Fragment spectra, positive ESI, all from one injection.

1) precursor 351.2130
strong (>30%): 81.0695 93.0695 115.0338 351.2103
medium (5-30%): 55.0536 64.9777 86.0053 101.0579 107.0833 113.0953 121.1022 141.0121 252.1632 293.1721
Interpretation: By mass alone: 93.0695 C7H9+, 81.0695 C6H9+.

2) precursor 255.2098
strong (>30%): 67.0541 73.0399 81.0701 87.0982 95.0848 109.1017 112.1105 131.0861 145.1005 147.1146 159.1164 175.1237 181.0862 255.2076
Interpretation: By mass alone: 159.1164 C12H15+, 145.1005 C11H13+, 81.0701 C6H9+, 67.0541 C5H7+.

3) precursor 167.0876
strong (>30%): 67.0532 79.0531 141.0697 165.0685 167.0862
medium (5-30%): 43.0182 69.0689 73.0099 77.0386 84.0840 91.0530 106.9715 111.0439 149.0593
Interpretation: By mass alone: 77.0386 C6H5+.

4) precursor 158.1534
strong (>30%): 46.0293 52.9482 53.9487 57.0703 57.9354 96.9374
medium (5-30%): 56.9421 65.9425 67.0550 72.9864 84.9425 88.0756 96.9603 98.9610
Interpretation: By mass alone: 88.0756 C4H10NO+.

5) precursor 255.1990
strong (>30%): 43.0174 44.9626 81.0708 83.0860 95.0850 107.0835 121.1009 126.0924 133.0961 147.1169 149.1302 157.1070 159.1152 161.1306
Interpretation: By mass alone: 43.0174 C2H3O+.

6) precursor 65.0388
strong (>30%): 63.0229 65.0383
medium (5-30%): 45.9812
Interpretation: The ion is C5H5+. Possibly formed in the source.

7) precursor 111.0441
strong (>30%): 40.9707 41.0395 [C3H5+] 44.9982 55.0548 [C4H7+] 65.0385 [C5H5+] 66.0425 67.0549 [C5H7+]
medium (5-30%): 53.0384 [C4H5+] 55.9343 66.9859 69.9841 77.0381 82.0533 83.0469
Interpretation: Best ion formula, uncertain: C6H7O2+. The call may need more than this one scan. Estimated probability 0.74.

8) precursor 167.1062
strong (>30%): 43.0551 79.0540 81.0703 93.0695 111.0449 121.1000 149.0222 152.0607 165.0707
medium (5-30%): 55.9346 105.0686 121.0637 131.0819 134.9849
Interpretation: Best ion formula, uncertain: C10H15O2+.

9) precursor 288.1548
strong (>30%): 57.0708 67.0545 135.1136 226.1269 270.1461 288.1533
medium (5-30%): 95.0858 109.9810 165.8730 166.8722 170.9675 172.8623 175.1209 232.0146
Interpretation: By mass alone: 95.0858 C7H11+, 67.0545 C5H7+.

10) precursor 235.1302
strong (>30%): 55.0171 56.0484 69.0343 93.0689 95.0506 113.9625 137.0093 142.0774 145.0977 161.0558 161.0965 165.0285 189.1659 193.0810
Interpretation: Unassigned.

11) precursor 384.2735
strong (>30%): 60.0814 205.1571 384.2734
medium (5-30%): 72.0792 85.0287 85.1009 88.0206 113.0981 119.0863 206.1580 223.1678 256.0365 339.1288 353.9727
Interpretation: By mass alone: 85.1009 C6H13+, 85.0287 C4H5O2+.

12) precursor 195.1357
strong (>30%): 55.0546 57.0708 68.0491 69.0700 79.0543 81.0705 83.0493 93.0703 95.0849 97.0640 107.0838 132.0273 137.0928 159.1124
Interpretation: By mass alone: 95.0849 C7H11+, 69.0700 C5H9+.

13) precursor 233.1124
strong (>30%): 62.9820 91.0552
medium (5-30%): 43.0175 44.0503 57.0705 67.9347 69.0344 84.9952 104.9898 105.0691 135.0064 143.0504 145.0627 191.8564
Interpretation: By mass alone: 43.0175 C2H3O+.

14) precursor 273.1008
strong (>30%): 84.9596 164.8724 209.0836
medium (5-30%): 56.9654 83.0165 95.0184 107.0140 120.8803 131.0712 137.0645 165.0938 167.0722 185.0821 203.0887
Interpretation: Mass differences fit CH2O2 + H2O to 209.0836.

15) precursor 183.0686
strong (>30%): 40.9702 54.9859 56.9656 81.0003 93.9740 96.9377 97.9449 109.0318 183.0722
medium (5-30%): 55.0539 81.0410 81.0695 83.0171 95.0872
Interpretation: By mass alone: 81.0695 C6H9+, 55.0539 C4H7+.

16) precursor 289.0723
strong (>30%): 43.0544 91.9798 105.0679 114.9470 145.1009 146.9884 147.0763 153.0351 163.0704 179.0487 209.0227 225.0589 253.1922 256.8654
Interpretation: By mass alone: 145.1009 C11H13+, 43.0544 C3H7+.

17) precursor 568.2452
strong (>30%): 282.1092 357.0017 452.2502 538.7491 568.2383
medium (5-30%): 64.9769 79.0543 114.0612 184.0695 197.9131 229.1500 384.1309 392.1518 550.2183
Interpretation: By mass alone: 79.0543 C6H7+.

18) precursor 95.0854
strong (>30%): 44.9916 46.9872 55.0541 [C4H7+] 62.9816 65.0377 [C5H5+] 67.0546 [C5H7+]
medium (5-30%): 41.0227 41.0399 53.0384 [C4H5+] 75.0014 77.0373 78.0318
weak (<5%): 55.0768
Interpretation: Best ion formula, uncertain: C7H11+. The call may need more than this one scan. Estimated probability 0.82.

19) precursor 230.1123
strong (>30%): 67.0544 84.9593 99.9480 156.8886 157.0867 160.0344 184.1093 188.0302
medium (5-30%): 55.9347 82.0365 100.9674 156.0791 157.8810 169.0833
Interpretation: By mass alone: 67.0544 C5H7+.

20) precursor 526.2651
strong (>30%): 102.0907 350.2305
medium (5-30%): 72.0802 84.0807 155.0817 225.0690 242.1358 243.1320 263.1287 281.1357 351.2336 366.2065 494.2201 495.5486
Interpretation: Best ion formula, uncertain: C26H40NO10+. The call may need more than this one scan.

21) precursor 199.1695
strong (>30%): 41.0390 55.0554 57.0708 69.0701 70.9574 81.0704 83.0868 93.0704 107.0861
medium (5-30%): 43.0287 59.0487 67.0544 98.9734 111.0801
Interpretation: By mass alone: 111.0801 C7H11O+, 69.0701 C5H9+, 67.0544 C5H7+, 59.0487 C3H7O+, 41.0390 C3H5+.

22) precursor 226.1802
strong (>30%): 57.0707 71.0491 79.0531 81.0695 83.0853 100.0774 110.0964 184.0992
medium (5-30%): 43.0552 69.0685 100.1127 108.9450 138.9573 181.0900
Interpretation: Best ion formula, uncertain: C13H24NO2+.

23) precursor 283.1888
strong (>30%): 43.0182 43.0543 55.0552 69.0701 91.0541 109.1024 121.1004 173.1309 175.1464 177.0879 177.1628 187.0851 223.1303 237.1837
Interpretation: Mass differences fit CH2O2 to 237.1837. By mass alone: 91.0541 C7H7+, 69.0701 C5H9+, 43.0543 C3H7+, 43.0182 C2H3O+.

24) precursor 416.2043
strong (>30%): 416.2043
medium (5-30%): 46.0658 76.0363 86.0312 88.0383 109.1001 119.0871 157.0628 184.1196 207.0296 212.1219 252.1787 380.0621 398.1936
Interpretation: Mass differences fit H2O to 398.1936.

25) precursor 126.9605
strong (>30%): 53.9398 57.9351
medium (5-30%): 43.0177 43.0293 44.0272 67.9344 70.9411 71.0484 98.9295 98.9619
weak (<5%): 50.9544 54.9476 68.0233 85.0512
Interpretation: Likely inorganic or metal-containing ion. Estimated probability 0.80.

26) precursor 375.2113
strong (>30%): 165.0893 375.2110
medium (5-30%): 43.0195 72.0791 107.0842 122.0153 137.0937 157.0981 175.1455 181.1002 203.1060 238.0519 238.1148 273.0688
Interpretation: No confident match or formula.

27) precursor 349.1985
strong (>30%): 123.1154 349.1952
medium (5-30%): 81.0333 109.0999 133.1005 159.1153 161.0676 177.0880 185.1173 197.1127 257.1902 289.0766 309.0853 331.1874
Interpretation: Mass differences fit H2O to 331.1874. By mass alone: 81.0333 C5H5O+.

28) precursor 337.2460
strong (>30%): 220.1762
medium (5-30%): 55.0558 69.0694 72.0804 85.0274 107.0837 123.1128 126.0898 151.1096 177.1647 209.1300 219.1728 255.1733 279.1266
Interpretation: By mass alone: 72.0804 C4H10N+, 69.0694 C5H9+.

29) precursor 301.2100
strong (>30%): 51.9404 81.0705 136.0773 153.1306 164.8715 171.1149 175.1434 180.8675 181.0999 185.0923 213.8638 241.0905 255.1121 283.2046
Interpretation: Unknown.

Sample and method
Organism or sample type: Homo sapiens
Acquired on: 6545 Q-TOF LC/MS
Study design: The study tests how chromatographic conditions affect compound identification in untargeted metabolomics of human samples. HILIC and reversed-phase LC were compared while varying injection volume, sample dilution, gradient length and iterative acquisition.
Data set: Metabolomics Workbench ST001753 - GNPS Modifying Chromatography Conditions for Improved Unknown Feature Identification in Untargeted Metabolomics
